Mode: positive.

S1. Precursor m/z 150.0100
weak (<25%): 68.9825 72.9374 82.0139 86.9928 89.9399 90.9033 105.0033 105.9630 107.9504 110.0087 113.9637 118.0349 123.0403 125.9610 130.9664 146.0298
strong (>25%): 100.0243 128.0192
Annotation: Likely inorganic or metal-containing ion. This scan alone may not settle the call. Retention time: 13 s.

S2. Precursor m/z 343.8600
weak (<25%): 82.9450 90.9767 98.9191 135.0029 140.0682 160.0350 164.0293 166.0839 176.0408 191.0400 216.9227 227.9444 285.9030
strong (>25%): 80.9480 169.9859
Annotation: Likely inorganic or metal-containing ion. Retention time: 16 s.

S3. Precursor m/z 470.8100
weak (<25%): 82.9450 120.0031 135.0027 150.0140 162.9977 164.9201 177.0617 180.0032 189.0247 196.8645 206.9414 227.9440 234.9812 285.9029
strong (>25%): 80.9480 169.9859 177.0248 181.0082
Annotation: Likely inorganic or metal-containing ion. This scan alone may not settle the call. Retention time: 18 s.

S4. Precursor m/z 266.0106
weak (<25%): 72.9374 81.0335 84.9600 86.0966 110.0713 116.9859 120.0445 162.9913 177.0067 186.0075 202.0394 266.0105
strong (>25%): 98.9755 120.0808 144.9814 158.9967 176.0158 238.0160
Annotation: Losses from the precursor: CO to 238.0160. Low-mass fragments fit 81.0335 C5H5O+. No confident formula. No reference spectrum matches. Retention time: 31 s.

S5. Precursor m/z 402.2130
weak (<25%): 57.9949 145.0494 [C6H9O4+] 162.0770 [C6H12NO4+]
strong (>25%): 123.1171 [C9H15+] 202.1072 [C9H16NO4+] 402.2140 [precursor]
Annotation: Likely formula C19H31NO8 ([M+H]+, ion C19H32NO8+). Class: Carboxylic acids and derivatives. This scan alone may not settle the call. Retention time: 124 s.
Structure candidates for C19H31NO8 [M+H]+, most likely first: CC1(C)CC(OC(=O)CCC(=O)O)CC(C)(C)N1CCOC(=O)CCC(=O)O (in silico): 0.18; something else: 0.82

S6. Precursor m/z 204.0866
weak (<25%): 60.0448 [C2H6NO+] 97.0285 [C5H5O2+] 98.0600 [C5H8NO+] 109.1014 121.9579 137.0960 140.9816 145.0659 168.0660 [C8H10NO3+ (loss of 2 H2O)] 186.0767 [C8H12NO4+ (loss of H2O)] 186.1491 188.0939
strong (>25%): 84.0445 [C4H6NO+] 96.0445 [C5H6NO+] 126.0550 [C6H8NO2+ (loss of C2H6O3)] 138.0548 [C7H8NO2+ (loss of CH6O3)] 139.9820 144.0655 [C6H10NO3+ (loss of C2H4O2)]
Annotation: [M+H-H2O]+ of C8H15NO6; probably N-acetylglucosamine, CC(=O)NC1C(O)OC(CO)C(O)C1O or a near isomer. Class: Organooxygen compounds. Retention time: 127 s.
Structure candidates for C8H15NO6 [M+H-H2O]+, most likely first: N-acetylglucosamine, CC(=O)NC1C(O)OC(CO)C(O)C1O: 0.44; N-Acetyl-D-Mannosamine, CC(=O)NC(C=O)C(O)C(O)C(O)CO: 0.05; something else: 0.51

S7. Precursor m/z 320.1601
weak (<25%): 120.0809 127.0864 [C6H11N2O+] 155.0814 [C7H11N2O2+] 223.1075 [C11H15N2O3+ (loss of C5H7NO)] 320.1599 [precursor]
strong (>25%): 70.0654 [C4H8N+]
Annotation: [M+H]+ of C16H21N3O4; probably Gly-Pro-Phe, NCC(=O)N1CCCC1C(=O)NC(Cc1ccccc1)C(=O)O or a near isomer. Class: Polypeptides. Retention time: 130 s.
Structure candidates for C16H21N3O4 [M+H]+, most likely first: Gly-Pro-Phe, NCC(=O)N1CCCC1C(=O)NC(Cc1ccccc1)C(=O)O: 0.76; something else: 0.24

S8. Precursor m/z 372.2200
weak (<25%): 59.0496 [C3H7O+] 66.0756 73.0284 87.0443 103.0389 [C4H7O3+] 103.0756 147.1015 161.0808 [C7H13O4+] 177.1131
strong (>25%): 89.0598 [C4H9O2+ from *CCOCCO] 117.0546 [C5H9O3+] 133.0858 [C6H13O3+ from *CCOCCOCCO]
Annotation: Likely COC(=O)COCCOCCOCCOCCOCCOCCO (C15H30O9, [M+NH4]+). Class: Carboxylic acids and derivatives. Retention time: 162 s.
Structure candidates for C15H30O9 [M+NH4]+, most likely first: COC(=O)COCCOCCOCCOCCOCCOCCO: 0.72; O=C(O)CCOCCOCCOCCOCCOCCOCCO: 0.05; something else: 0.23

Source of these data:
Species: Mus musculus
MS platform: Q Exactive
Study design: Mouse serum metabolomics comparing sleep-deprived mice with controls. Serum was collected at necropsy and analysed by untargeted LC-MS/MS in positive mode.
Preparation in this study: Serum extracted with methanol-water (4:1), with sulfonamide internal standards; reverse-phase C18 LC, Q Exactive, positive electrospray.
Strain: C57BL/6N
Extract: methanol-water (4:1)
Material: serum
Health: healthy
Treatment: control (no sleep deprivation)
Method: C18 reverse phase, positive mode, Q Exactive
Project: ONR Primary - plasma
